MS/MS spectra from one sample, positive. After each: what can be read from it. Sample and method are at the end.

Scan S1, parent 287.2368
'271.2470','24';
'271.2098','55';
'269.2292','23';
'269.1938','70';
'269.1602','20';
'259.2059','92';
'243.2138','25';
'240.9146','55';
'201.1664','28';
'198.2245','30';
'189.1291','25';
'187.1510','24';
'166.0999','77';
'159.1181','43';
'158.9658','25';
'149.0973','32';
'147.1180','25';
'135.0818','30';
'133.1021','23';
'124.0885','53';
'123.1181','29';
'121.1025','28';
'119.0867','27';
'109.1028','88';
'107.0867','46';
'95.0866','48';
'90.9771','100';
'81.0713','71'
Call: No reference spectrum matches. Formula: undetermined. Mass differences fit C2H4 to 259.2059. Low-mass fragments fit 159.1181 C12H15+, 149.0973 C10H13O+, 147.1180 C11H15+, 133.1021 C10H13+, 119.0867 C9H11+. It comes off at 339 s.

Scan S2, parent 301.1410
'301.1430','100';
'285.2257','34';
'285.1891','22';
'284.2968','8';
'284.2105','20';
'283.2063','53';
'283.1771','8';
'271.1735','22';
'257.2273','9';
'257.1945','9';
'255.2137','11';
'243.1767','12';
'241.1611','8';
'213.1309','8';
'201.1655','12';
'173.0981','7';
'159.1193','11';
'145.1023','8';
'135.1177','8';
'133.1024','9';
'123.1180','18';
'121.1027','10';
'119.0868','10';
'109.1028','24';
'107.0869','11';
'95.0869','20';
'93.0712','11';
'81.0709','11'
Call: Tentative composition C16H22NaO4+. It comes off at 359 s.

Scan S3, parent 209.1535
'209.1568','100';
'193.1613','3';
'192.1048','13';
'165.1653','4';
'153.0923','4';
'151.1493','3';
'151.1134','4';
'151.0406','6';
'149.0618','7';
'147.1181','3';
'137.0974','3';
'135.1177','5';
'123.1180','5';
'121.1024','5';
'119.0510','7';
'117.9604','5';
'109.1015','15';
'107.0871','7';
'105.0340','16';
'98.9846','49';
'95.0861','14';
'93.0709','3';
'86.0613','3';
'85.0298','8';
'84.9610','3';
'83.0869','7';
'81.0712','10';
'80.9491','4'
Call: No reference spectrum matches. Formula: undetermined. Low-mass fragments fit 153.0923 C9H13O2+, 151.1493 C11H19+, 135.1177 C10H15+, 109.1015 C8H13+, 95.0861 C7H11+, 93.0709 C7H9+. It comes off at 363 s.

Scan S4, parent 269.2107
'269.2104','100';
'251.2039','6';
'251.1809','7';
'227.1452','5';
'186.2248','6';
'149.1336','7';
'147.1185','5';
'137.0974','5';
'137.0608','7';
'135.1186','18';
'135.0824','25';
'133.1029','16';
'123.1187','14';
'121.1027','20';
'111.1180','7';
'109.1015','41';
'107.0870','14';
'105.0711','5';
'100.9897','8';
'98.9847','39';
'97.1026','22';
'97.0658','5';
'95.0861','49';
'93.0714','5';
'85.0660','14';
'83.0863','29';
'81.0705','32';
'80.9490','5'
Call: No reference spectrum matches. Formula: undetermined. Low-mass fragments fit 149.1336 C11H17+, 111.1180 C8H15+, 109.1015 C8H13+, 97.0658 C6H9O+, 95.0861 C7H11+, 83.0863 C6H11+, 81.0705 C6H9+. It comes off at 365 s.

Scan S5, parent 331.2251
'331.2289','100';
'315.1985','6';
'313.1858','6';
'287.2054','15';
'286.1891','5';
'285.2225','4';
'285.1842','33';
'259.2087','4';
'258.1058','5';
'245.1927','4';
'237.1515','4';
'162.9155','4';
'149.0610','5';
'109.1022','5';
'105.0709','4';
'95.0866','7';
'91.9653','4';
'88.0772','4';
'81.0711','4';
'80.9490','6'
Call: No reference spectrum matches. Formula: undetermined. Mass differences fit C2H6O to 285.1842. Low-mass fragments fit 109.1022 C8H13+, 105.0709 C8H9+, 95.0866 C7H11+. It comes off at 374 s.

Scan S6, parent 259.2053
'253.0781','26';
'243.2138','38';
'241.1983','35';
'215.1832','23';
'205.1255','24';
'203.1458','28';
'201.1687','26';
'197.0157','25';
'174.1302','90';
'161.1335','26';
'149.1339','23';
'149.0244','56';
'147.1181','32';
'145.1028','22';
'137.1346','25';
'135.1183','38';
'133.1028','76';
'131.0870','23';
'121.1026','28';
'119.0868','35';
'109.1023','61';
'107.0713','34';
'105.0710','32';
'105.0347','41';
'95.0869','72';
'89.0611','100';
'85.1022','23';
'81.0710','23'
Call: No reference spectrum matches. Formula: undetermined. Low-mass fragments fit 161.1335 C12H17+, 147.1181 C11H15+, 109.1023 C8H13+, 105.0710 C8H9+. It comes off at 396 s.

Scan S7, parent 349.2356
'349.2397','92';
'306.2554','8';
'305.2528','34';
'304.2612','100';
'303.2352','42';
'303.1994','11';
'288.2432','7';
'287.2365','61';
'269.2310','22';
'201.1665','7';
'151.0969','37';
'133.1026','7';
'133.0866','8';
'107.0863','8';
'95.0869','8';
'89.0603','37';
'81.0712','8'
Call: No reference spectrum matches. Formula: undetermined. Low-mass fragments fit 133.0866 C6H13O3+, 107.0863 C8H11+, 89.0603 C4H9O2+. It comes off at 432 s.

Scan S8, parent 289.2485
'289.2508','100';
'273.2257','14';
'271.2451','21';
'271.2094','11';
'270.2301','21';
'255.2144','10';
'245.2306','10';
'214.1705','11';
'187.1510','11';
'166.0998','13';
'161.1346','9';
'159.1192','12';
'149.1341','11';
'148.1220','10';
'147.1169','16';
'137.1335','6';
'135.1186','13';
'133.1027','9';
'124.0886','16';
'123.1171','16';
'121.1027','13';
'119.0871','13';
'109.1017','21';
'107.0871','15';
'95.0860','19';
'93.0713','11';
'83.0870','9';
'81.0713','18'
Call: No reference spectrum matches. Formula: undetermined. Low-mass fragments fit 123.1171 C9H15+. It comes off at 459 s.

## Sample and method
Instrument: Q Exactive
Preparation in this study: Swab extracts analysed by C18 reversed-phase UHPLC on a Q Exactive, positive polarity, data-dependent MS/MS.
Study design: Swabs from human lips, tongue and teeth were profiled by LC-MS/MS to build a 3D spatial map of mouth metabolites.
Method: C18 RP-UHPLC, Q Exactive, positive mode
Run type: standard
Title: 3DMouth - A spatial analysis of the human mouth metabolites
